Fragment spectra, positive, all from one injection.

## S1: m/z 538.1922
124.0770 / 9% (C7H10NO+), 125.0783 / 4%, 152.0717 / 12% (C8H10NO2+), 170.0814 / 17% (C8H12NO3+), 171.0805 / 3% (C12H11O+), 175.0409 / 11%, 177.0506 / 7%, 178.0544 / 4%, 179.0699 / 5% (C10H11O3+), 207.0656 / 34% (C11H11O4+), 208.0661 / 6%, 307.1080 / 4% (C15H17NO6+•), 322.0855 / 3%, 325.1049 / 8%, 332.1372 / 8% (C14H22NO8+), 337.1044 / 4%, 355.1161 / 10%, 409.1871 / 3% (C21H29O8+), 509.9821 / 4%, 520.1850 / 13% (C25H30NO11+), 521.1823 / 7%, 538.1940 / 100% (C25H32NO12+ (precursor))
What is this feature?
Tentative composition C25H32NO12+. Observed at 2.2 min.

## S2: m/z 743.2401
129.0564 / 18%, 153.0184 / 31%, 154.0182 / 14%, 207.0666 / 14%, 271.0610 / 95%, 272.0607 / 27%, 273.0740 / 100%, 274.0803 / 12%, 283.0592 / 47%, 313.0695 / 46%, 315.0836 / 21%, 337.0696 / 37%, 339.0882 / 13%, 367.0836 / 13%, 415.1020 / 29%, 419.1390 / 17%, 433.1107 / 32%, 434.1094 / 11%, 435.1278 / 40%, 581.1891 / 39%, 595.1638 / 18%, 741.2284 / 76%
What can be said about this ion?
C33H43O19+; most likely C33H42O19 as [M+H]+. No structure assigned. Observed at 2.2 min.

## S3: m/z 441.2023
99.0328 / 4%, 110.0217 / 22%, 123.1177 / 5% (C9H15+), 128.0695 / 4%, 130.0488 / 3%, 137.0564 / 5% (C3H9N2O4+), 149.0637 / 3%, 152.0509 / 5% (C11H6N+), 152.0736 / 35%, 153.0806 / 4%, 160.0513 / 3%, 169.0979 / 52% (C8H13N2O2+), 175.0766 / 9% (C11H11O2+), 177.0527 / 6%, 201.0560 / 4% (C12H9O3+), 203.1156 / 4%, 209.0437 / 4%, 218.0574 / 4%, 218.0793 / 4%, 260.0916 / 3% (C14H14NO4+), 262.2276 / 4%, 441.2043 / 100% (C24H29N2O6+ (precursor))
Which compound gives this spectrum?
C24H29N2O6+; most likely C24H28N2O6 as [M+H]+. No structure assigned. This scan alone may not settle the call. Observed at 2.2 min.

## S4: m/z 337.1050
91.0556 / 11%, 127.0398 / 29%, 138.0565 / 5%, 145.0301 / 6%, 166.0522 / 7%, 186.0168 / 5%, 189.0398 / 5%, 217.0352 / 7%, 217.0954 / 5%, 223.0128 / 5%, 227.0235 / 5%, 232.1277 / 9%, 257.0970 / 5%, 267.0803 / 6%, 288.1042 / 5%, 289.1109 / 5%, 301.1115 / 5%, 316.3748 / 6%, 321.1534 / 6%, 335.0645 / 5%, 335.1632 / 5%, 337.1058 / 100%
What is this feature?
By mass alone: 138.0565 C7H8NO2+, 127.0398 C6H7O3+, 91.0556 C7H7+. Formula: undetermined. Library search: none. Observed at 2.3 min.

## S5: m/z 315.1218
81.0329 / 8% (C5H5O+), 99.0446 / 12% (C5H7O2+), 105.0333 / 14% (C7H5O+), 127.0368 / 4%, 135.0422 / 7%, 147.1173 / 7% (C11H15+), 149.0607 / 100% (C9H9O2+), 171.0434 / 11%, 174.0509 / 5%, 182.1205 / 8%, 188.1086 / 7%, 189.1732 / 8%, 208.0842 / 6%, 250.1053 / 8%, 272.0734 / 7%, 273.0397 / 5%, 287.1197 / 11%, 297.0356 / 7%, 298.2094 / 7%, 307.0852 / 10%, 310.0737 / 6%
Which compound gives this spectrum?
Tentatively Diethylene glycol dibenzoate, O=C(OCCOCCOC(=O)c1ccccc1)c1ccccc1 (C18H18O5, [M+H]+). Observed at 2.3 min.
Candidates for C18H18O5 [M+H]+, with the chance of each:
- Diethylene glycol dibenzoate, O=C(OCCOCCOC(=O)c1ccccc1)c1ccccc1: 0.56
- something else: 0.44

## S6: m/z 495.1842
121.1014 / 3% (C9H13+), 123.1185 / 2%, 127.0397 / 3% (C6H7O3+), 147.1178 / 6% (C11H15+), 148.1219 / 2%, 171.1365 / 2%, 177.0515 / 4%, 189.1314 / 3%, 203.0561 / 2%, 207.1367 / 2%, 229.1223 / 8%, 245.0630 / 4% (C8H14NaO7+), 287.0356 / 5%, 289.0540 / 61% (C9H14NaO9+), 290.0559 / 5%, 291.0576 / 4%, 291.0735 / 3% (C11H15O9+), 329.1024 / 2%, 347.1155 / 3%, 451.1962 / 5% (C21H32NaO9+), 493.1753 / 2%, 495.1862 / 100% (C22H32NaO11+ (precursor))
Annotation?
C22H32NaO11+; most likely C22H32O11 as [M+Na]+. No structure assigned. Observed at 2.3 min.

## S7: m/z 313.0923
86.0928 / 4%, 99.0448 / 3%, 101.0653 / 4%, 105.0345 / 6% (C7H5O+), 105.0503 / 4%, 111.0439 / 5% (C6H7O2+), 119.0489 / 7% (C8H7O+), 135.0461 / 4%, 145.0516 / 6%, 149.0618 / 13%, 149.0932 / 3%, 151.0398 / 100% (C8H7O3+), 152.0274 / 4%, 169.0501 / 9% (C8H9O4+), 175.0354 / 4%, 207.0704 / 14%, 253.0358 / 6% (C11H9O7+), 272.0433 / 4%, 280.0779 / 7%, 295.0823 / 27% (C14H15O7+), 311.0851 / 5%, 313.0921 / 23%
Identity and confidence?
C14H17O8+; most likely C14H16O8 as [M+H]+. No structure assigned. Observed at 2.4 min.

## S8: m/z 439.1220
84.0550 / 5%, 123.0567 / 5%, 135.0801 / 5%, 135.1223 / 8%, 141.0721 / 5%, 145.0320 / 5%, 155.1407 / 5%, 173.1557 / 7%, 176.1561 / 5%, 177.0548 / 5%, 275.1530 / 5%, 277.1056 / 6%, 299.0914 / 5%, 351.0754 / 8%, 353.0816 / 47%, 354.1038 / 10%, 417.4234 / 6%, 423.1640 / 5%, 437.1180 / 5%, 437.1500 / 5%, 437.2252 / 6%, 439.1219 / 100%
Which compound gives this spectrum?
Tentative composition C18H24NaO11+. This scan alone may not settle the call. Observed at 2.4 min.

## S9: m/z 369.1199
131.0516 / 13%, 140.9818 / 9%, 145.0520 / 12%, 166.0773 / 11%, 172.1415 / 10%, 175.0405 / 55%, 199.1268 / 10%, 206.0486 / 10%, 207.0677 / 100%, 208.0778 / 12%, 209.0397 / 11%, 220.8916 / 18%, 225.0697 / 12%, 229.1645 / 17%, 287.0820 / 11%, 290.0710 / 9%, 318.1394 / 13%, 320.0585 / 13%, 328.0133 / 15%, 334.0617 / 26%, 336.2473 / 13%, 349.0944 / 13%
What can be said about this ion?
Tentative composition C17H21O9+. Much of the strong signal is not assigned to this ion. Observed at 2.5 min.

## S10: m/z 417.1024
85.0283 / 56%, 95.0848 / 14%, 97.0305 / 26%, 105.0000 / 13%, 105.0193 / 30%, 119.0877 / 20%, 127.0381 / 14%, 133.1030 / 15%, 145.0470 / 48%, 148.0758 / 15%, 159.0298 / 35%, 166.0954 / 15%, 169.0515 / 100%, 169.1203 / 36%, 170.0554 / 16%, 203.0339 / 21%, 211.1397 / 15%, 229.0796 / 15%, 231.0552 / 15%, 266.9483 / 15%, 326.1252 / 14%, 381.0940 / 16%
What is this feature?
By mass alone: 105.0193 C3H5O4+, 85.0283 C4H5O2+. Formula: undetermined. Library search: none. Observed at 2.5 min.

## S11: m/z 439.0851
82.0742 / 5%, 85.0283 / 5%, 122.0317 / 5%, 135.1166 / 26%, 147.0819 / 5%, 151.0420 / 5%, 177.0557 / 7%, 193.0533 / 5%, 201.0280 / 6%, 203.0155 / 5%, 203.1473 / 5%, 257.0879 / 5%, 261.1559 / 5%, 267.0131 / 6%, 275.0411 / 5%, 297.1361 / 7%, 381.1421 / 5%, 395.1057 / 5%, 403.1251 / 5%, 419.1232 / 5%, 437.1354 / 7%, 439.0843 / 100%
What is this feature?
By mass alone: 135.1166 C10H15+, 85.0283 C4H5O2+. Formula: undetermined. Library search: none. Observed at 2.5 min.

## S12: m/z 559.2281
145.0277 / 14%, 147.0450 / 8% (C9H7O2+), 148.0765 / 5% (C9H10NO+), 160.0772 / 31% (C10H10NO+), 167.0714 / 4% (C9H11O3+), 175.0403 / 15% (C10H7O3+), 176.0383 / 4%, 177.0556 / 50% (C10H9O3+), 191.0692 / 4%, 191.1204 / 9%, 207.0669 / 74% (C11H11O4+), 208.0700 / 8%, 215.1007 / 3%, 245.1105 / 3%, 325.1231 / 3%, 339.1571 / 3% (C16H23N2O6+), 353.1229 / 4% (C17H21O8+), 366.1286 / 6%, 369.1133 / 4%, 556.1556 / 4%, 556.2146 / 3%, 559.2302 / 100%
Identity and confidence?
C28H35N2O10+; most likely C28H34N2O10 as [M+H]+. No structure assigned. This scan alone may not settle the call. Observed at 2.5 min.
Candidates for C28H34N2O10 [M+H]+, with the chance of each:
- CNCCc1c[nH]c2ccc(OC3OC(COC(=O)C=Cc4cc(OC)c(O)c(OC)c4)C(O)C(O)C3O)cc12 (in silico): 0.12
- something else: 0.88

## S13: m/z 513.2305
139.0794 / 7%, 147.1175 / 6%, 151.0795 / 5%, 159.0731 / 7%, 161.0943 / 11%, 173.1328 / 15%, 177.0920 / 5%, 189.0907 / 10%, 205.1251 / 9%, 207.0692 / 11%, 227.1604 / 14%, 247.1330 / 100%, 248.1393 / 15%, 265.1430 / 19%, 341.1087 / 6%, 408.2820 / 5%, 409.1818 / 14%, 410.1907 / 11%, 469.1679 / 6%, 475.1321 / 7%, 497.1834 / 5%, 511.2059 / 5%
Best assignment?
By mass alone: 173.1328 C13H17+, 147.1175 C11H15+. Formula: undetermined. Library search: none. Observed at 2.5 min.

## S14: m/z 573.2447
92.0607 / 2%, 111.0826 / 2%, 147.0434 / 2%, 160.0737 / 13%, 175.0389 / 6% (C10H7O3+), 177.0484 / 3%, 201.0641 / 3% (C8H11NO5+•), 202.0899 / 3%, 205.1337 / 5% (C12H17N2O+), 207.0655 / 20% (C11H11O4+), 228.0705 / 2%, 237.0331 / 2%, 287.0587 / 4%, 313.0693 / 2% (C12H13N2O8+), 349.1731 / 2%, 366.1334 / 5% (C21H20NO5+), 409.1111 / 3%, 515.1628 / 2%, 532.3790 / 2%, 557.2287 / 5% (C29H35NO10+•), 571.2236 / 4%, 573.2457 / 100% (C29H37N2O10+ (precursor))
Best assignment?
Tentative composition C29H37N2O10+. This scan alone may not settle the call. Observed at 2.5 min.

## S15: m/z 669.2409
85.0305 / 8%, 127.0367 / 5%, 129.0561 / 9% (C6H9O3+), 145.0499 / 7% (C6H9O4+), 153.0204 / 28%, 154.0212 / 4%, 159.0308 / 6%, 167.0719 / 4%, 189.0395 / 5% (C7H9O6+), 205.0860 / 4%, 231.0564 / 4%, 237.1136 / 4%, 249.1135 / 35% (C14H17O4+), 250.1161 / 9%, 255.0673 / 4%, 273.0760 / 100% (C15H13O5+), 274.0799 / 18%, 315.0846 / 4%, 315.1181 / 5% (C25H15+), 387.1796 / 4%, 521.1265 / 13%, 667.1823 / 5%
What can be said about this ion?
C31H41O16+; most likely C31H40O16 as [M+H]+. No structure assigned. Observed at 2.5 min.

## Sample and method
Species: Citrus sinensis
Acquired on: maXis 4G
Preparation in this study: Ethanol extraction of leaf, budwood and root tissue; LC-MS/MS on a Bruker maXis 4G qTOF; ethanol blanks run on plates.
Health: Non-Survivor
Extract: ethanol
Genotype: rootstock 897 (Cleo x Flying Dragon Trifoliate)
Material: Leaf
Strain: Ruby Red scion
Disease rating: 1
Setting: orchard grove
Title: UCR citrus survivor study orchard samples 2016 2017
